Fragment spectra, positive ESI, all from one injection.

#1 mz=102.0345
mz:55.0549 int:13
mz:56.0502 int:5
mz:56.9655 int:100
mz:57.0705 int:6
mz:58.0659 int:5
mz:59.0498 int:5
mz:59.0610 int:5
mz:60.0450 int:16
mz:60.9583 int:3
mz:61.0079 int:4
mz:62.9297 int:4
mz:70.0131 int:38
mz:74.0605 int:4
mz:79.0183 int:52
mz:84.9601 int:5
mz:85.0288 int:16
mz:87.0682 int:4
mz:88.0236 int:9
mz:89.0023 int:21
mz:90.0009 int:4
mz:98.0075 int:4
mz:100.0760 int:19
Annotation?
No formula scored well. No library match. Observed at 441 s.

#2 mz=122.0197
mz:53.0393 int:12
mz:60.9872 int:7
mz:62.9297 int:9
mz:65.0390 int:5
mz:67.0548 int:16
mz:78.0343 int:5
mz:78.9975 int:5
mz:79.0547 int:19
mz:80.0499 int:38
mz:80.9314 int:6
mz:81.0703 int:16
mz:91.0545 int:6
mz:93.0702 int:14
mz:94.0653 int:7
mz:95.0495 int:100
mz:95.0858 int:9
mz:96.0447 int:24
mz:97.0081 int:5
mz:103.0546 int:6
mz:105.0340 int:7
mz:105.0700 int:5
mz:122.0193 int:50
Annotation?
No formula scored well. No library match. Observed at 441 s.

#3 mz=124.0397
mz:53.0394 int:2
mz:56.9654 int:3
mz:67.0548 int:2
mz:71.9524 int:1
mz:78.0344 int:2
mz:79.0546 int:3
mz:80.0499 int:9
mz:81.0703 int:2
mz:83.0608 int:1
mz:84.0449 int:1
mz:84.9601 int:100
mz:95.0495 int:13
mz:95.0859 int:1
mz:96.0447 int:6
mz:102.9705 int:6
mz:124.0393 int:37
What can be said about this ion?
Composition C6H6NO2+; not identified further. Much of the strong signal is not assigned to this ion. Observed at 442 s.

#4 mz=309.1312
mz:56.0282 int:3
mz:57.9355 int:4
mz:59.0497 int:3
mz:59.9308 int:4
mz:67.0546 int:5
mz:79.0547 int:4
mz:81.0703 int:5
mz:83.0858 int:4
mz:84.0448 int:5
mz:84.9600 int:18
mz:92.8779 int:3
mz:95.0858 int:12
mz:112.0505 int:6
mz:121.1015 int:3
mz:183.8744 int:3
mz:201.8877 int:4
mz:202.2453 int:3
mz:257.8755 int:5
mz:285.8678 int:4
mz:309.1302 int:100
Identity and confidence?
Best ion formula, uncertain: C12H17N6O4+. This spectrum alone may not be enough to confirm it. Observed at 442 s.

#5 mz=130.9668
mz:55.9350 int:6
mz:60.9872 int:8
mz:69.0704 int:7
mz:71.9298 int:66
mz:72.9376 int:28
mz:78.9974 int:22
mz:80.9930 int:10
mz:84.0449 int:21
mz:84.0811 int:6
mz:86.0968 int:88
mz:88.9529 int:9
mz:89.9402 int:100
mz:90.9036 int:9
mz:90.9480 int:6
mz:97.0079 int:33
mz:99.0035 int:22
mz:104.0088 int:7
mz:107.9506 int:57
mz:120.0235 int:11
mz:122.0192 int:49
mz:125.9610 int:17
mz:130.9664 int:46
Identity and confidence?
Reads as iron adduct ion (FeC2H5NO2+). (p = 0.97). Observed at 445 s.

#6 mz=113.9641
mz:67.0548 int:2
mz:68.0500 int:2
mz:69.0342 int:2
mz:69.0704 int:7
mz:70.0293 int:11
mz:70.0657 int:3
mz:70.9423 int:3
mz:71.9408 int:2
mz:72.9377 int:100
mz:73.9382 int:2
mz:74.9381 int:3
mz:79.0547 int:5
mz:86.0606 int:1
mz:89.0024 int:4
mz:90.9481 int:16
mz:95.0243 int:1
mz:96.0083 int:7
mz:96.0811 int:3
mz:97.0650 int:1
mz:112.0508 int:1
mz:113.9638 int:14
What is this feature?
No formula scored well. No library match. Observed at 445 s.

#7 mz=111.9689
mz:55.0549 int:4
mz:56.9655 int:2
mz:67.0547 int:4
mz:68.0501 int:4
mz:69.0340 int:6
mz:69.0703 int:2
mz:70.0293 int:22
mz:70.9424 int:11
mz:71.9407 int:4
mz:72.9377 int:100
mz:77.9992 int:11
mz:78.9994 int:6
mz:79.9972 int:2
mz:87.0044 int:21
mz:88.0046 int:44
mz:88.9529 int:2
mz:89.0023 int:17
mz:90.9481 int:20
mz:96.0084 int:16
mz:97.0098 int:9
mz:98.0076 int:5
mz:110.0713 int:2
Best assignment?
No formula scored well. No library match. Observed at 445 s.

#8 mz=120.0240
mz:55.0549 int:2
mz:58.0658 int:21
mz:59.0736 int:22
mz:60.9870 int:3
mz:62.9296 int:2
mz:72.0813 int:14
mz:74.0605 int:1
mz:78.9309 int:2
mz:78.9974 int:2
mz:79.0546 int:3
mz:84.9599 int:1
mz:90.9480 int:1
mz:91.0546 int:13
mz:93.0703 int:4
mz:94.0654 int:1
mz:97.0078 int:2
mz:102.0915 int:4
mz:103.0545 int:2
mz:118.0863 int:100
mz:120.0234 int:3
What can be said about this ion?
No formula scored well. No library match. Observed at 445 s.

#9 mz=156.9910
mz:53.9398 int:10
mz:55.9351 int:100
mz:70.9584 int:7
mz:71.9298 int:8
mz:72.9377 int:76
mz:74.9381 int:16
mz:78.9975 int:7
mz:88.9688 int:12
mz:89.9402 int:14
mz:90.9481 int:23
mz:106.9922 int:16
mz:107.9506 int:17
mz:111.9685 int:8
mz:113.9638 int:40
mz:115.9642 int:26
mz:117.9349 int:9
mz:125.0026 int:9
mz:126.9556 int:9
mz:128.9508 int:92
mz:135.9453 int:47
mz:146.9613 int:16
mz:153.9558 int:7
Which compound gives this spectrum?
Reads as inorganic or metal-containing ion. (p = 0.80). Observed at 447 s.

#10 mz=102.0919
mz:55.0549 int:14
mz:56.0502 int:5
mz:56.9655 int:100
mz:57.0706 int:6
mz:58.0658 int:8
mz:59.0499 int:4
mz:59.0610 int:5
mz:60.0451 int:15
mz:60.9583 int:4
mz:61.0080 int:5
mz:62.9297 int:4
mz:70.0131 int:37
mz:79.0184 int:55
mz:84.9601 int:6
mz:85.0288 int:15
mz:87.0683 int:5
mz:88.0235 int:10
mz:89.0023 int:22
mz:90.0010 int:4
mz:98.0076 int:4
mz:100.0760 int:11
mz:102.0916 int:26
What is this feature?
Best ion formula, uncertain: C5H12NO+. Much of the strong signal is not assigned to this ion. Observed at 448 s.

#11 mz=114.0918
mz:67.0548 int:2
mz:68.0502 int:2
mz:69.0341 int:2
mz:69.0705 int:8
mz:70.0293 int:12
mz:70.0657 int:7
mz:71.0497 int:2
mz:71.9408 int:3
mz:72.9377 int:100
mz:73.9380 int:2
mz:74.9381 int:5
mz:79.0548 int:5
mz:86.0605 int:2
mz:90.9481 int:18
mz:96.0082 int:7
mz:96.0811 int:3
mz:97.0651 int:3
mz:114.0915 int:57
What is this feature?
Likely formula C6H11NO ([M+H]+, ion C6H12NO+). Observed at 449 s.

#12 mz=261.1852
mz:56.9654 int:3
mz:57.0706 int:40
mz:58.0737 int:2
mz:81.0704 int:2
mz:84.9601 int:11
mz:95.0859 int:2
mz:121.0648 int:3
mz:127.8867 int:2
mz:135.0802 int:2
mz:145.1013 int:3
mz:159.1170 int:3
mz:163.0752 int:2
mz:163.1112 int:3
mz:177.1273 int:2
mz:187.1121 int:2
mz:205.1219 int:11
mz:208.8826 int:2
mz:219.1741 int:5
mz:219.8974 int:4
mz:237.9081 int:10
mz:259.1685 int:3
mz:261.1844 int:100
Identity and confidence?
Composition C17H25O2+; not identified further. A better scan would help confirm this. (p = 0.93). Observed at 449 s.
Fragment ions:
  57.0706 = C4H9+
  81.0704 = C6H9+
  95.0859 = C7H11+
  121.0648 = C8H9O+
  135.0802 = C9H11O+
  145.1013 = C11H13+
  159.1170 = C12H15+
  163.0752 = C10H11O2+ loss of C7H14
  163.1112 = C11H15O+ loss of C6H10O
  177.1273 = C12H17O+ loss of C5H8O
  205.1219 = C13H17O2+ loss of C4H8
  219.1741 = C15H23O+ loss of C2H2O
  261.1844 = C17H25O2+ precursor

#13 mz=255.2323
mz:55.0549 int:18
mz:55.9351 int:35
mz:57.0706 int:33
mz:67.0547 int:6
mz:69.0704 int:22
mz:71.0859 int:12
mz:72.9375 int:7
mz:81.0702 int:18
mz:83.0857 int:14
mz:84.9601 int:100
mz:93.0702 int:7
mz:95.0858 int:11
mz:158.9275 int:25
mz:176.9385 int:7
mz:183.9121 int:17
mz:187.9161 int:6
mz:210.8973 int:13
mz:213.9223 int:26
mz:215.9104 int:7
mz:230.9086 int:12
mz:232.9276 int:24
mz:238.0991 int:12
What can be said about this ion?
Composition C16H31O2+; not identified further. Much of the strong signal is not assigned to this ion. Observed at 450 s.

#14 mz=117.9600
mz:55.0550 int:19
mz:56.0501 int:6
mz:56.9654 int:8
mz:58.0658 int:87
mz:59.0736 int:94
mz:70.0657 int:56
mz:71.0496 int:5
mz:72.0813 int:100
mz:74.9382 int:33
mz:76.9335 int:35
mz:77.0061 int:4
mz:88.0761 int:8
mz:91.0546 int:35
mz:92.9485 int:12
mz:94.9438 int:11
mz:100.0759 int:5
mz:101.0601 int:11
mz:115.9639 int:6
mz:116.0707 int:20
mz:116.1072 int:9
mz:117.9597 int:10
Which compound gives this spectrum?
No formula scored well. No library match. Observed at 450 s.

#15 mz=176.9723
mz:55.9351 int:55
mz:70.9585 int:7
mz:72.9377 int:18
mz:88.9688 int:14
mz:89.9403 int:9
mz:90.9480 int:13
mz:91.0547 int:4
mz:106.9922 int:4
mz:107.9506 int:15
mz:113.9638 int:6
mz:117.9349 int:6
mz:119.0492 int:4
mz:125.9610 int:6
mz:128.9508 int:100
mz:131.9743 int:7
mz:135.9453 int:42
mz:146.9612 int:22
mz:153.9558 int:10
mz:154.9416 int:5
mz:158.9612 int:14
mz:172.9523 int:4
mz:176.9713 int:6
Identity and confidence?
Reads as inorganic or metal-containing ion. (p = 0.80). Observed at 450 s.

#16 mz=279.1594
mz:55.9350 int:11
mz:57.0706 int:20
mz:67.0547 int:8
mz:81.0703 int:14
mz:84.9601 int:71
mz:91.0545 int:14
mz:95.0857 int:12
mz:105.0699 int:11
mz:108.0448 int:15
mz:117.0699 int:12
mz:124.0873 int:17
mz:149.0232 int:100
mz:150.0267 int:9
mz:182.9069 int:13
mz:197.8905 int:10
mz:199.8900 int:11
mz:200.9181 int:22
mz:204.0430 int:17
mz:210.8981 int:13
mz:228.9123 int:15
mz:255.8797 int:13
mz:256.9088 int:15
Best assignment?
Composition C16H23O4+; not identified further. Observed at 450 s.

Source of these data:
Instrument: Q Exactive Plus
Run type: pooled QC
Method: C8 reverse phase, positive mode ddMS2, Q Exactive Plus
Dataset: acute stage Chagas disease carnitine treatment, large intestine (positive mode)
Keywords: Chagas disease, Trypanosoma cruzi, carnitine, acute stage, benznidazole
